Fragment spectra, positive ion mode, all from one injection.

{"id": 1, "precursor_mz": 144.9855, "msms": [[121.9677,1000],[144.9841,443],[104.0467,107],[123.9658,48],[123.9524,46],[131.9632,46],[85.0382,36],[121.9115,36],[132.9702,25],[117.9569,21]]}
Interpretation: Reads as inorganic or metal-containing ion. A better scan would help confirm this. Estimated probability 0.52. Eluted at 8.5 min.

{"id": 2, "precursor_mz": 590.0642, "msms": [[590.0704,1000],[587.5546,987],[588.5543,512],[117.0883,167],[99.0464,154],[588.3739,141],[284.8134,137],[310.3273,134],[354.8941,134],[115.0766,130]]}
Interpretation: Reads as inorganic or metal-containing ion. A better scan would help confirm this. Estimated probability 0.78. Eluted at 8.7 min.

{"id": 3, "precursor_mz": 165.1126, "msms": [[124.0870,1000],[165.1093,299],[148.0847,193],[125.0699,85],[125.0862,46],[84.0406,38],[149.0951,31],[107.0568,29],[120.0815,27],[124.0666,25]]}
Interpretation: Ion formula probably C8H13N4+. A better scan would help confirm this. Estimated probability 0.80. Eluted at 9.0 min.
Assigned peaks: m/z 124.0870 C6H10N3+

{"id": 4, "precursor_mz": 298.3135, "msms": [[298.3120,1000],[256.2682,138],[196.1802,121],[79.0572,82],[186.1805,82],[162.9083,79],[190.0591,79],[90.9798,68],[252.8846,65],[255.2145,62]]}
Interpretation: Ion formula probably C19H40NO+. A better scan would help confirm this. Eluted at 7.8 min.

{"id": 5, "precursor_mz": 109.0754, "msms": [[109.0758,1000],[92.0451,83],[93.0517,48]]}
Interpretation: Ion formula C6H9N2+; adduct and structure open. A better scan would help confirm this. Eluted at 8.5 min.

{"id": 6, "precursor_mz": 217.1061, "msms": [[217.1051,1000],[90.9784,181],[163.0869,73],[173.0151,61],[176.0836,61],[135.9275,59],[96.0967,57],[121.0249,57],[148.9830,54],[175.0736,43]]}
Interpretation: Reads as inorganic or metal-containing ion. A better scan would help confirm this. Estimated probability 0.65. Eluted at 8.9 min.

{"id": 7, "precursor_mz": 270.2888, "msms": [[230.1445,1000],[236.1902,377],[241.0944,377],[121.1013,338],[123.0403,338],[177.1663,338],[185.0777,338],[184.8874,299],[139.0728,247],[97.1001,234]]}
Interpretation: Low-mass fragments fit 97.1001 C7H13+. Eluted at 8.1 min.

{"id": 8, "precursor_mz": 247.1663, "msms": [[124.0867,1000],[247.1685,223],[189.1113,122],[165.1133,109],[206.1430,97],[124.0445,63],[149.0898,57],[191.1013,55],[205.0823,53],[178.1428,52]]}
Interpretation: Ion formula C12H19N6+; adduct and structure open. A better scan would help confirm this. Estimated probability 0.97. Eluted at 8.5 min.
Assigned peaks: m/z 124.0867 C6H10N3+ | m/z 165.1133 C8H13N4+ | m/z 247.1685 precursor

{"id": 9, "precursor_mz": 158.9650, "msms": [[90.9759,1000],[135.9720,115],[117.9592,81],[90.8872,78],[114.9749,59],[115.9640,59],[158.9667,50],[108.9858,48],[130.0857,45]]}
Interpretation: Reads as inorganic or metal-containing ion. Estimated probability 0.80. Eluted at 8.7 min.

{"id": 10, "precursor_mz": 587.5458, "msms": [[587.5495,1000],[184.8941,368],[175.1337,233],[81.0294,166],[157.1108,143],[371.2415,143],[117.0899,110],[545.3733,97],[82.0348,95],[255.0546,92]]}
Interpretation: Ion formula probably C36H72N2NaO2+. Another ion of the same compound would help confirm this. Eluted at 8.8 min.

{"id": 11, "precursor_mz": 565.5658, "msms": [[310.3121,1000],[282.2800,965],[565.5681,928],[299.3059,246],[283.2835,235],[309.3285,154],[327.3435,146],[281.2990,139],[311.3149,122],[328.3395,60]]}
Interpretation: Likely N-[2-(hexadecanoylamino)ethyl]octadecanamide, CCCCCCCCCCCCCCCCCC(=O)NCCNC(=O)CCCCCCCCCCCCCCC or a close isomer (C36H72N2O2, [M+H]+). A better scan would help confirm this. Estimated probability 0.74. Eluted at 8.9 min.
Assigned peaks: m/z 282.2800 C18H36NO+ | m/z 299.3059 C18H39N2O+ | m/z 309.3285 C20H41N2+ | m/z 310.3121 C20H40NO+ | m/z 565.5681 precursor
Possible structures for C36H72N2O2 [M+H]+ (probability): N-[2-(hexadecanoylamino)ethyl]octadecanamide, CCCCCCCCCCCCCCCCCC(=O)NCCNC(=O)CCCCCCCCCCCCCCC, p=0.74 | not listed, p=0.26

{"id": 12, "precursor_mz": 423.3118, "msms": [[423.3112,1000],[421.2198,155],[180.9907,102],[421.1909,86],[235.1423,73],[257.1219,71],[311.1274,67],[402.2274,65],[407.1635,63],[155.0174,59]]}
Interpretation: Unassigned. Eluted at 8.0 min.

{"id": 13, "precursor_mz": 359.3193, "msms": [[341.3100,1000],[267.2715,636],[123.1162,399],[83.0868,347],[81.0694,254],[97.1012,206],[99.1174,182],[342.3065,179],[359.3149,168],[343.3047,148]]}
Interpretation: Ion formula C21H43O4+; adduct and structure open. A better scan would help confirm this. Eluted at 7.7 min.

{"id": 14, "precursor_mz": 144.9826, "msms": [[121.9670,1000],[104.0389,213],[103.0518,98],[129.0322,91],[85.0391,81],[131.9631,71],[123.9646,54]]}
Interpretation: Ion formula probably C5H2N2NaS+. A better scan would help confirm this. Some main peaks are unassigned, so the spectrum may be mixed. Eluted at 8.0 min.

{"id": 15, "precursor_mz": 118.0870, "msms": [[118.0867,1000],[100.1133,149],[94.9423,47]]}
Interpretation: Ion formula probably C5H12NO2+. Eluted at 8.1 min.

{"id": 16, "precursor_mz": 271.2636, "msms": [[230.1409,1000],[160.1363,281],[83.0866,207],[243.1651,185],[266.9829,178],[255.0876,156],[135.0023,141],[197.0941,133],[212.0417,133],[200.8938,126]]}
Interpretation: Ion formula C17H35O2+; adduct and structure open. A better scan would help confirm this. Eluted at 7.8 min.

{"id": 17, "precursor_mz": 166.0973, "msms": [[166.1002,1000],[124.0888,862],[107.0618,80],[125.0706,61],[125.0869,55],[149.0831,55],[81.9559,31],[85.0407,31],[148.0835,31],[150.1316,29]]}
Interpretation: Candidate ion formulas, none certain: C8H12N3O+, score 0.78. If right, neutral C8H11N3O, [M+H]+. Eluted at 8.4 min.

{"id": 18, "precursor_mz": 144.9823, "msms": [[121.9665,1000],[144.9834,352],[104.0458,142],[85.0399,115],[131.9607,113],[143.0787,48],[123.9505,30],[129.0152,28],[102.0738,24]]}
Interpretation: Ion formula probably C5H2N2NaS+. A better scan would help confirm this. Some main peaks are unassigned, so the spectrum may be mixed. Eluted at 8.5 min.

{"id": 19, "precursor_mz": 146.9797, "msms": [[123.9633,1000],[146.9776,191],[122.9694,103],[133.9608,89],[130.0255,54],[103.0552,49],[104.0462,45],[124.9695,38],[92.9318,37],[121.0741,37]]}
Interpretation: Reads as inorganic or metal-containing ion. Estimated probability 0.80. Eluted at 8.9 min.

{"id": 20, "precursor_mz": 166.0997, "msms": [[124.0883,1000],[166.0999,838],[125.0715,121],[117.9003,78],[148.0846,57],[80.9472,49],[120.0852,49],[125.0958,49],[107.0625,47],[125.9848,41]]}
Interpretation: Neutral losses: C2H2O to 124.0883. Low-mass fragments fit 125.0715 C6H9N2O+. Eluted at 7.8 min.

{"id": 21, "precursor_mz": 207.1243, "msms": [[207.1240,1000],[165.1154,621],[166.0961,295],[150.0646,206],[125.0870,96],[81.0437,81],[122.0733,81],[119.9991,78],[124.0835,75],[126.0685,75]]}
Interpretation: Ion formula C10H15N4O+; adduct and structure open. Eluted at 8.5 min.

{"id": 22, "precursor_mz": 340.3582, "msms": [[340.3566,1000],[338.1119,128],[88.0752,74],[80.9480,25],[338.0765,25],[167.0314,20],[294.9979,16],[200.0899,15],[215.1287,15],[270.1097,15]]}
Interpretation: Ion formula probably C22H46NO+. A better scan would help confirm this. Eluted at 8.5 min.

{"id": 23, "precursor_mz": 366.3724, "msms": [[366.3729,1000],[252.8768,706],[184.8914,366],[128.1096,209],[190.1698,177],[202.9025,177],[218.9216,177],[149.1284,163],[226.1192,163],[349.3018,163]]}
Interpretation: Ion formula probably C24H48NO+. A better scan would help confirm this. Eluted at 8.8 min.

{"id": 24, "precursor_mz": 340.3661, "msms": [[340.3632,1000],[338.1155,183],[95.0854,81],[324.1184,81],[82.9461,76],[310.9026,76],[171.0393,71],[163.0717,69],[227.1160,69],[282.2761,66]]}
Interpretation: Low-mass fragments fit 95.0854 C7H11+. Eluted at 8.5 min.

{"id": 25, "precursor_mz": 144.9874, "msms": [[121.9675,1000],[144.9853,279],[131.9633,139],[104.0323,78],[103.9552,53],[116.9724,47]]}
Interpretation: Reads as inorganic or metal-containing ion. Estimated probability 0.80. Eluted at 8.2 min.

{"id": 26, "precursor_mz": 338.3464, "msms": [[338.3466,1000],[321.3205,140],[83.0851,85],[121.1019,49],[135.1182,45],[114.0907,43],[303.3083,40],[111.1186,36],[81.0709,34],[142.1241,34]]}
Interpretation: Neutral losses: NH3 to 321.3205, H2O + NH3 to 303.3083. Low-mass fragments fit 121.1019 C9H13+, 83.0851 C6H11+, 81.0709 C6H9+. Eluted at 8.3 min.

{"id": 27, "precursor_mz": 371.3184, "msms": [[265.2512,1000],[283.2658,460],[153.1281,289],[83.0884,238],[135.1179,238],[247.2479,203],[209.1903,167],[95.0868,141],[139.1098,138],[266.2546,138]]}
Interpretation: Ion formula probably C22H43O4+. A better scan would help confirm this. Estimated probability 0.85. Eluted at 7.7 min.
Assigned peaks: m/z 135.1179 C10H15+ | m/z 153.1281 C10H17O+ | m/z 209.1903 C14H25O+ | m/z 265.2512 C18H33O+

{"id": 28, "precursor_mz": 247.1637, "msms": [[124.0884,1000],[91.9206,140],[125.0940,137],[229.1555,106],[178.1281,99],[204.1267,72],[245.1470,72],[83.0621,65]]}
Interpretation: Ion formula probably C11H23N2O4+. A better scan would help confirm this. Estimated probability 0.56. Eluted at 8.2 min.
Assigned peaks: m/z 229.1555 C11H21N2O3+

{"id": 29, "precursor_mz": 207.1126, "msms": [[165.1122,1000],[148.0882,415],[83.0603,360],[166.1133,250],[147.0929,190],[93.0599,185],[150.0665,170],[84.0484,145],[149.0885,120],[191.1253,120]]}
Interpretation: Ion formula probably C11H15N2O2+. Another ion of the same compound would help confirm this. Eluted at 8.5 min.

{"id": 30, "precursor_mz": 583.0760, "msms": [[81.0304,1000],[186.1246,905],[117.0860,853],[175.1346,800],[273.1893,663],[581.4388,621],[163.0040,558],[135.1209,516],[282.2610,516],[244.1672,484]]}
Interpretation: Reads as inorganic or metal-containing ion. A better scan would help confirm this. Estimated probability 0.73. Eluted at 8.8 min.

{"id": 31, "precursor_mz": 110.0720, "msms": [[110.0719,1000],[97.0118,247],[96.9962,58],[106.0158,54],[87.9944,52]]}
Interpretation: Ion formula C5H8N3+; adduct and structure open. A better scan would help confirm this. Eluted at 8.2 min.

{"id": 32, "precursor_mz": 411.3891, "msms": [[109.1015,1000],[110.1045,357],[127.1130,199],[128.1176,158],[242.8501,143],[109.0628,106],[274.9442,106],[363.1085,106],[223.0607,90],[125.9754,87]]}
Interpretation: Low-mass fragments fit 109.1015 C8H13+. Eluted at 8.3 min.

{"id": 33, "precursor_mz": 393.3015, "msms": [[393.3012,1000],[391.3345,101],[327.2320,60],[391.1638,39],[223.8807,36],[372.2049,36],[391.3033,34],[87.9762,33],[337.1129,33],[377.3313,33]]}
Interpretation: Ion formula probably C24H41O4+. A better scan would help confirm this. Eluted at 7.7 min.

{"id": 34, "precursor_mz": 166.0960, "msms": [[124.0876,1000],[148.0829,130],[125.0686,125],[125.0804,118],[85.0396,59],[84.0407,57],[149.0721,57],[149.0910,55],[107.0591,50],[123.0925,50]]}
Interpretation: Low-mass fragments fit 85.0396 C3H5N2O+. Candidate ion formulas, none certain: C6H13N3NaO+, score 0.31. Eluted at 7.9 min.

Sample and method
Species: Homo sapiens
Acquired on: impact
Study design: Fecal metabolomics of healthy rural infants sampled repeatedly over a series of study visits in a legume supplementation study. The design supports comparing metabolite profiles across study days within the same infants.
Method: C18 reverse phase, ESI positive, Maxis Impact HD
Material: feces
Clinical group: healthy
Extract: ethanol-water (9:1)
Time: day 0
Project: Malawi Legume Study
